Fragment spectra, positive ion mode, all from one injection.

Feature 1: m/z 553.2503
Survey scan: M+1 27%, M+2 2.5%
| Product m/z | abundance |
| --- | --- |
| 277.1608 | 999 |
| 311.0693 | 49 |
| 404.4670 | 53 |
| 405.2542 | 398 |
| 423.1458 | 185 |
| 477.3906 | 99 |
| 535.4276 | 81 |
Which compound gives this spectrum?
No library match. No formula scored well. Elutes at 68.4 min. CE 35.

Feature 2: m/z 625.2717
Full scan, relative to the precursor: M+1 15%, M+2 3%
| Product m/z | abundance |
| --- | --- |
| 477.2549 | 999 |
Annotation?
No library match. Candidate ion formulas, none certain: C35H40F3N2O3S+ 0.32. Elutes at 68.8 min. CE 35.

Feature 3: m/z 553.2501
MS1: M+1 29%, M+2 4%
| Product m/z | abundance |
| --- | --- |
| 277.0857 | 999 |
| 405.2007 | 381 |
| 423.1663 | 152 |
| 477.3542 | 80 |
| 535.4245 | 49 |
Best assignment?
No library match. Candidate ion formulas, none certain: C25H37N4O10+ 0.11. Elutes at 68.4 min. CE 35.

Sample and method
Listed for the study as a whole: Petroselinum crispum, blank sample
MS platform: LTQ-FT (Thermo Fisher Scientific)
Sample: tissue: root; cultivar: Paramount; organism: Petroselinum crispum; treatment: cultivation shelf grown, 15N labeled
Study: LC-MS analysis of parsley
Repository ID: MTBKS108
